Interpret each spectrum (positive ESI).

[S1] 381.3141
large: 69.0703 [C5H9+]	81.0698 [C6H9+]	95.0855 [C7H11+]	109.1012 [C8H13+]	111.1168 [C8H15+]	122.0600	123.0437	227.1066	381.3138 [precursor]
small: 107.0856 [C8H11+]	121.1015 [C9H13+]	123.1168 [C9H15+]	135.1168 [C10H15+]	137.0600	149.0600	161.0592	251.1798 [C19H23+ (loss of C8H18O)]	363.3044 [C27H39+ (loss of H2O)]
Call: Tentative composition C27H41O+. It comes off at 15.3 min.
Candidates for C27H44O3 [M+H-2H2O]+, with the chance of each: Calcitriol, C=C1C(=CC=C2CCCC3(C)C2CCC3C(C)CCCC(C)(C)O)CC(O)CC1O (0.11) | not listed (0.89)

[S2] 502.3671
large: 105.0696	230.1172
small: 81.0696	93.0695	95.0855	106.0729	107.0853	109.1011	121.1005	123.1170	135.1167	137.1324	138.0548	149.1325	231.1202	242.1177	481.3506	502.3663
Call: Candidate ion formulas, none certain: C34H48NO2+ (80% of fragment height). Assuming C34H48NO2+: fragment formulas: 242.1177 C15H16NO2+, 230.1172 C14H16NO2+, 149.1325 C11H17+, 138.0548 C7H8NO2+, 137.1324 C10H17+, 135.1167 C10H15+, 123.1170 C9H15+, 121.1005 C9H13+, 109.1011 C8H13+, 107.0853 C8H11+, 105.0696 C8H9+, 95.0855 C7H11+, 93.0695 C7H9+, 81.0696 C6H9+. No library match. It comes off at 15.3 min.

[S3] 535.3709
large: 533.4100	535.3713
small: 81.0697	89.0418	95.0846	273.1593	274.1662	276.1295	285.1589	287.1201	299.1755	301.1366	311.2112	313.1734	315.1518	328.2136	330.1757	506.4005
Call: Low-mass fragments fit 95.0846 C7H11+, 81.0697 C6H9+. Formula: undetermined. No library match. It comes off at 13.7 min.

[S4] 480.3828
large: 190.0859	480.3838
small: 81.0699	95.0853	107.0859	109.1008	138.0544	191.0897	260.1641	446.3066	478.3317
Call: Candidate ion formulas, none certain: C32H50NO2+ (76% of fragment height). Assuming C32H50NO2+: assigned ions: 260.1641 C16H22NO2+, 190.0859 C11H12NO2+, 138.0544 C7H8NO2+, 109.1008 C8H13+, 107.0859 C8H11+, 95.0853 C7H11+, 81.0699 C6H9+. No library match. It comes off at 15.7 min.

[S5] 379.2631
large: 95.0853 [C7H11+]	109.1007 [C8H13+]	123.0437 [C7H7O2+]	163.0748 [C10H11O2+]
small: 81.0698 [C6H9+]	107.0850 [C8H11+]	121.1010 [C9H13+]	123.1168 [C9H15+]	135.1165 [C10H15+]	149.0594 [C9H9O2+]	149.1322 [C11H17+]	161.0595 [C10H9O2+]	163.1474 [C12H19+]	175.0744 [C11H11O2+]	177.0903 [C11H13O2+]	177.1631 [C13H21+]	191.1789 [C14H23+ (loss of C12H12O2)]	259.2416 [C19H31+ (loss of C7H4O2)]
Call: Tentative composition C26H35O2+. It comes off at 15.0 min.

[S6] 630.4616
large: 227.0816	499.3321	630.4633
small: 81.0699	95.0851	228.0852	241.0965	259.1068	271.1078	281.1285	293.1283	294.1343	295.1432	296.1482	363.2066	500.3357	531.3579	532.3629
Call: Low-mass fragments fit 95.0851 C7H11+, 81.0699 C6H9+. Formula: undetermined. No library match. It comes off at 14.5 min.

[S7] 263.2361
large: 81.0696 [C6H9+ (loss of C12H22O)]	95.0854 [C7H11+ (loss of C11H20O)]	107.0854 [C8H11+ (loss of C10H20O)]	109.1008 [C8H13+ (loss of C10H18O)]	121.1009 [C9H13+ (loss of C9H18O)]	123.1167 [C9H15+ (loss of C9H16O)]	135.1165 [C10H15+ (loss of C8H16O)]	137.1323 [C10H17+ (loss of C8H14O)]	149.1323 [C11H17+ (loss of C7H14O)]	163.1478 [C12H19+ (loss of C6H12O)]	245.2262 [C18H29+ (loss of H2O)]	263.2362 [precursor]
small: 93.0698 [C7H9+ (loss of C11H22O)]	133.1008 [C10H13+ (loss of C8H18O)]	161.1325 [C12H17+ (loss of C6H14O)]	175.1474 [C13H19+ (loss of C5H12O)]	189.1634 [C14H21+ (loss of C4H10O)]	246.2293
Call: Tentatively the lipid FA 18:2 (C18H32O2, [M+H-H2O]+). It comes off at 14.5 min.

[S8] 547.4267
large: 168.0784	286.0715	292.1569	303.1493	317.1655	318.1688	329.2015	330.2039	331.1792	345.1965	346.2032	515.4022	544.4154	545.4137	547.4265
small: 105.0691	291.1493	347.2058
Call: Low-mass fragments fit 105.0691 C8H9+. Formula: undetermined. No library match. It comes off at 13.9 min.

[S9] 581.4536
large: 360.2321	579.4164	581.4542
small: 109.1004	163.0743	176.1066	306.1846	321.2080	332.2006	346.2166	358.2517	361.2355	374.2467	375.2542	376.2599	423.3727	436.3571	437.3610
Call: Low-mass fragments fit 109.1004 C8H13+. Formula: undetermined. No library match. It comes off at 14.5 min.

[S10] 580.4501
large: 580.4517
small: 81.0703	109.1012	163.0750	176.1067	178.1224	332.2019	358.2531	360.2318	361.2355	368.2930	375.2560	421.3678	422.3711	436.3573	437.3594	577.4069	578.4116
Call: Low-mass fragments fit 109.1012 C8H13+, 81.0703 C6H9+. Formula: undetermined. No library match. It comes off at 14.5 min.

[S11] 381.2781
large: 81.0695 [C6H9+]	95.0854 [C7H11+]	109.1011 [C8H13+]	122.0598	123.0438 [C7H7O2+]	161.0596 [C10H9O2+]	379.2626	381.2781 [precursor]
small: 107.0851 [C8H11+]	121.1011 [C9H13+]	123.1164 [C9H15+]	135.1169 [C10H15+]	137.1317 [C10H17+]	149.1322 [C11H17+]	163.0751 [C10H11O2+]	175.0751 [C11H11O2+]	189.0905 [C12H13O2+ (loss of C14H24)]	229.1216 [C15H17O2+ (loss of C11H20)]
Call: The ion is C26H37O2+. It comes off at 14.5 min.

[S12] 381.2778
large: 81.0697 [C6H9+]	95.0854 [C7H11+]	109.1007 [C8H13+]	122.0596	123.0439 [C7H7O2+]	163.0748 [C10H11O2+]	381.2784 [precursor]
small: 93.0698 [C7H9+]	107.0854 [C8H11+]	121.1009 [C9H13+]	123.1163 [C9H15+]	135.1167 [C10H15+]	149.1319 [C11H17+]	161.0592 [C10H9O2+]	162.0912	175.0755 [C11H11O2+]	189.0908 [C12H13O2+ (loss of C14H24)]	379.2625
Call: The ion is C26H37O2+. Class: Prenol lipids. It comes off at 13.7 min.

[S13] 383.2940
large: 81.0698 [C6H9+]	95.0854 [C7H11+]	109.1009 [C8H13+]	122.0599	123.0438 [C7H7O2+]	163.0746 [C10H11O2+]	381.2784	383.2942 [precursor]
small: 93.0696 [C7H9+]	107.0854 [C8H11+]	121.1006 [C9H13+]	123.1165 [C9H15+]	135.1167 [C10H15+]	149.0599 [C9H9O2+]	149.1320 [C11H17+]	161.0592 [C10H9O2+]	175.0750 [C11H11O2+]	205.1952 [C15H25+ (loss of C11H14O2)]
Call: Ion C26H39O2+, likely [M+H]+ of C26H38O2; structure open. Class: Prenol lipids. It comes off at 13.9 min.
Candidates for C26H38O2 [M+H]+, with the chance of each: desmethyl tocotrienol, CC(C)=CCCC(C)=CCCC(C)=CCCC1(C)CCc2cc(O)ccc2O1 (0.12) | CC(C)=CCCC(C)=CCCC(C)=CCCC1(C)CCc2cccc(O)c2O1 (0.05) | CC(C)=CCCC(C)=CCC(Cc1cc(O)ccc1O)=C(C)CCC=C(C)C (0.05) | CC(C)=CCCC(C)=CCCC(C)=CCCC(C)=CCc1ccc(O)c(O)c1 (0.03) | not listed (0.75)

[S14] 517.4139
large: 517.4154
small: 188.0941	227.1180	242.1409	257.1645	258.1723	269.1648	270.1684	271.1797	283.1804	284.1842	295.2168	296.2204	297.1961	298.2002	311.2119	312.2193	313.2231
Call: Candidate ion formulas, none certain: C35H53N2O+ (75% of fragment height). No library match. It comes off at 13.9 min.

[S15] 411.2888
large: 95.0853 [C7H11+]	109.1007 [C8H13+]	150.0545	151.0385 [C8H7O3+]	165.0540 [C9H9O3+]	411.2889 [precursor]
small: 81.0696 [C6H9+]	107.0851 [C8H11+]	121.1009 [C9H13+]	122.0598	123.1164 [C9H15+]	135.1163 [C10H15+]	137.1316 [C10H17+]	149.1319 [C11H17+]	152.0422	163.1478 [C12H19+]	173.0956 [C12H13O+]	175.1477 [C13H19+]
Call: Ion C27H39O3+, likely [M+H]+ of C27H38O3; structure open. It comes off at 14.6 min.

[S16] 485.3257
large: 105.0694 [C8H9+]	226.1223	393.2781 [C27H37O2+ (loss of C3H8O3)]	394.2828
small: 81.0700 [C6H9+]	95.0855 [C7H11+]	107.0847 [C8H11+]	109.1009 [C8H13+]	121.1010 [C9H13+]	122.0597	135.0439 [C8H7O2+]	135.1163 [C10H15+]	149.1316 [C11H17+]	225.0752 [C11H13O5+]	395.2849	452.3169	482.4192	485.3263 [precursor]
Call: Ion C30H45O5+, likely [M+H]+ of C30H44O5; structure open. It comes off at 14.0 min.

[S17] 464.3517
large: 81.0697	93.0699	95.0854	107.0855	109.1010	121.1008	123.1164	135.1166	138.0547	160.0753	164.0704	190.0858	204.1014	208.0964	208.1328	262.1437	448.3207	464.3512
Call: Candidate ion formulas, none certain: C31H46NO2+ (86% of fragment height). Assuming C31H46NO2+: fragment formulas: 448.3207 C30H42NO2+, 208.1328 C12H18NO2+, 204.1014 C12H14NO2+, 190.0858 C11H12NO2+, 164.0704 C9H10NO2+, 160.0753 C10H10NO+, 138.0547 C7H8NO2+, 135.1166 C10H15+, 123.1164 C9H15+, 121.1008 C9H13+, 109.1010 C8H13+, 107.0855 C8H11+, 95.0854 C7H11+, 93.0699 C7H9+, 81.0697 C6H9+. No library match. It comes off at 15.7 min.

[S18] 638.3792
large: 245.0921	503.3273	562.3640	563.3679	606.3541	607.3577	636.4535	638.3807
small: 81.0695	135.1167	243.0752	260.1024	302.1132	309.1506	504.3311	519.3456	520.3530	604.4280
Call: Mass differences fit CH4O to 606.3541. Low-mass fragments fit 135.1167 C10H15+, 81.0695 C6H9+. Candidate ion formulas, none certain: C36H52N3O7+ (91% of fragment height). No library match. It comes off at 14.0 min.

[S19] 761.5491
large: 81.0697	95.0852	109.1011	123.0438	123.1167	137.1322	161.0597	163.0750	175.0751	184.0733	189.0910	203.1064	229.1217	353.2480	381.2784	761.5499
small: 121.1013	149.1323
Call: Low-mass fragments fit 149.1323 C11H17+, 137.1322 C10H17+, 123.1167 C9H15+, 123.0438 C7H7O2+, 121.1013 C9H13+, 109.1011 C8H13+, 95.0852 C7H11+, 81.0697 C6H9+. Formula: undetermined. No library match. It comes off at 14.1 min.

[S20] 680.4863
large: 184.0729 [C5H15NO4P+]	353.2664 [C21H37O4+]
small: 86.0963	124.9995	185.0763	301.0816 [C13H18O6P+]	678.5070	680.4874 [precursor]
Call: Ion C35H71NO9P+, likely [M+H]+ of C35H70NO9P; structure open. It comes off at 14.0 min.

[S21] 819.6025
large: 150.0542 [C8H8NO2+]	164.0702 [C9H10NO2+]	410.3051 [C27H40NO2+]
small: 95.0855 [C7H11+]	109.1009 [C8H13+]	123.1166 [C9H15+]	137.1319 [C10H17+]	149.1324 [C11H17+]	176.0701 [C10H10NO2+]	184.0725	190.0855 [C11H12NO2+]	204.1013 [C12H14NO2+]	205.1947 [C15H25+]	218.1170 [C13H16NO2+]	260.1635 [C16H22NO2+]	286.1799 [C18H24NO2+]	328.2270 [C21H30NO2+]	411.3072
Call: Ion C54H79N2O4+, likely [2M+H]+ of C27H39NO2; structure open. This ion alone may not settle the call. It comes off at 14.4 min.

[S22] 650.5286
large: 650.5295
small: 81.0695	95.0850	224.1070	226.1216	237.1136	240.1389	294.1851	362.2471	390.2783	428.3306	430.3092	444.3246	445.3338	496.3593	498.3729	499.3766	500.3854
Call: Low-mass fragments fit 95.0850 C7H11+, 81.0695 C6H9+. Candidate ion formulas, none certain: C46H68NO+ (85% of fragment height). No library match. It comes off at 15.5 min.

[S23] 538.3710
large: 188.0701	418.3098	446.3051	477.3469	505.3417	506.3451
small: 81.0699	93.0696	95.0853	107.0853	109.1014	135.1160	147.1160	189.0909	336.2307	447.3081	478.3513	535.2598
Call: Ion C33H49N2O4+, likely [M+H]+ of C33H48N2O4; structure open. What was isolated is the M+1 isotope of that ion. It comes off at 15.1 min.

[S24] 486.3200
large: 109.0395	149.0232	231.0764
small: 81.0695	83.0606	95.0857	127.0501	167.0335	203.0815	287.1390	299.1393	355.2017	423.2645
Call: Low-mass fragments fit 127.0501 C5H7N2O2+, 109.0395 C5H5N2O+, 83.0606 C4H7N2+, 81.0695 C6H9+. Formula: undetermined. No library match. It comes off at 15.4 min.

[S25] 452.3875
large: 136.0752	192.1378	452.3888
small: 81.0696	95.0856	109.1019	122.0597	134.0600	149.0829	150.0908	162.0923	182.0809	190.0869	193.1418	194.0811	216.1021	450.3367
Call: Candidate ion formulas, none certain: C31H50NO+ (60% of fragment height). If right, neutral C31H49NO, [M+H]+. Assuming C31H50NO+: assigned ions: 192.1378 C12H18NO+, 150.0908 C9H12NO+, 136.0752 C8H10NO+, 134.0600 C8H8NO+, 122.0597 C7H8NO+, 95.0856 C7H11+, 81.0696 C6H9+. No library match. It comes off at 14.3 min.

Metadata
Source: Ircinia (sponge)
Preparation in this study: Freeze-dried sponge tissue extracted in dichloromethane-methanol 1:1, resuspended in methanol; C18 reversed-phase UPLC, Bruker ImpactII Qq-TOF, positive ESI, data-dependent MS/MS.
Study design: Marine sponges of many genera from several tropical locations were profiled by LC-MS/MS to study bromotyrosine alkaloids and their link to the microbiome. The design is observational, comparing sponge genera, with technical replicate injections per specimen.
Material: frozen sponge tissue
Extract: dichloromethane-methanol (1:1)
Setting: Solomon Islands
Method: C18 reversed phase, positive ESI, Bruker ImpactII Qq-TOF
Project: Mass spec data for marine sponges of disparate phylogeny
